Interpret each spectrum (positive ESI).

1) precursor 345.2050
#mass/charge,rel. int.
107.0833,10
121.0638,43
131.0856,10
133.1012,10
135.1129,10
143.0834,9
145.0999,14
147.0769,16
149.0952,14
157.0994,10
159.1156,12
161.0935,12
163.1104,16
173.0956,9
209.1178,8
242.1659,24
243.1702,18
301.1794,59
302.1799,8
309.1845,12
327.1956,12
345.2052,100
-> [M+H]+ of C21H28O4; a weak lead is 21-hydroxypregn-4-ene-3,11,20-trione, CC12CCC(=O)C=C1CCC1C2C(=O)CC2(C)C(C(=O)CO)CCC12 or something close to it. Retention 267 s.
Possible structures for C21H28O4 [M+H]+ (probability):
0.38 21-hydroxypregn-4-ene-3,11,20-trione, CC12CCC(=O)C=C1CCC1C2C(=O)CC2(C)C(C(=O)CO)CCC12
0.11 CC12C(=CC(=O)CC1O)CCC1C2=CCC2(C)C(C(=O)CO)CCC12
0.10 Anecortave, CC12CCC(=O)C=C1CCC1C2=CCC2(C)C1CCC2(O)C(=O)CO
0.10 CC12CC3OC34C(CCC3=CC(=O)CCC34C)C1CCC2C(=O)CO
0.09 18-Deoxyaldosterone, CC12CCC(=O)C=C1CCC1C2C2CC3(CO2)C(C(=O)CO)CCC13
0.22 none of these
Fragment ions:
m/z 107.0833 C8H11+
m/z 121.0638 C8H9O+
m/z 131.0856 C10H11+
m/z 133.1012 C10H13+
m/z 143.0834 C11H11+
m/z 145.0999 C11H13+
m/z 149.0952 C10H13O+
m/z 157.0994 C12H13+
m/z 159.1156 C12H15+
m/z 161.0935 C11H13O+
m/z 163.1104 C11H15O+
m/z 173.0956 C12H13O+
m/z 301.1794 C19H25O3+ (C2H4O lost)
m/z 309.1845 C21H25O2+ (2 H2O lost)
m/z 327.1956 C21H27O3+ (H2O lost)
m/z 345.2052 precursor

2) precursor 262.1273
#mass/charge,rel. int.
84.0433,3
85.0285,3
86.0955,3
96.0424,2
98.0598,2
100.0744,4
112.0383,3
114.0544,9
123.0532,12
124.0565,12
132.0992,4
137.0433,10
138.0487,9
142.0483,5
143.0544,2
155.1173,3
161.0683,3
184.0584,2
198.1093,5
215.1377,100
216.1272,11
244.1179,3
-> Ion formula probably C11H20NO6+. Some main peaks are unassigned, so the spectrum may be mixed. Retention 20 s.

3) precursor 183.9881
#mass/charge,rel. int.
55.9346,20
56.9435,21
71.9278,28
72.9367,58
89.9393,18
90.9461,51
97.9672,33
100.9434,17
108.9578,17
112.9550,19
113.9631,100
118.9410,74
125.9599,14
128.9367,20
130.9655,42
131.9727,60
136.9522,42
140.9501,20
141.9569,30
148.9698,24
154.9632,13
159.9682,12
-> Reads as inorganic or metal-containing ion. Retention 747 s.

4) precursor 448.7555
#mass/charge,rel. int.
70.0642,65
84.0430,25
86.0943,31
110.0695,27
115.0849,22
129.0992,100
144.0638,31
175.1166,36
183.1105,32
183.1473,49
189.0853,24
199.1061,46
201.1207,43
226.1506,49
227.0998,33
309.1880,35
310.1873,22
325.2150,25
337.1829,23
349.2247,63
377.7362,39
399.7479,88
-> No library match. No confident formula. By mass alone: 115.0849 C5H11N2O+, 86.0943 C5H12N+, 70.0642 C4H8N+. Retention 184 s.

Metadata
Source: Mus musculus
Mass spectrometer: impact
Preparation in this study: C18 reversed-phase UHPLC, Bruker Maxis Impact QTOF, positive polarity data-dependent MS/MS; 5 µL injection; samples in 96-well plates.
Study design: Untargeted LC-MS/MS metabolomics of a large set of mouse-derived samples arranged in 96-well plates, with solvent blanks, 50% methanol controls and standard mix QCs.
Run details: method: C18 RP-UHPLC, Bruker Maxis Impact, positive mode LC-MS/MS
Tags: GNPS, Metabolomics, mus musculus
MassIVE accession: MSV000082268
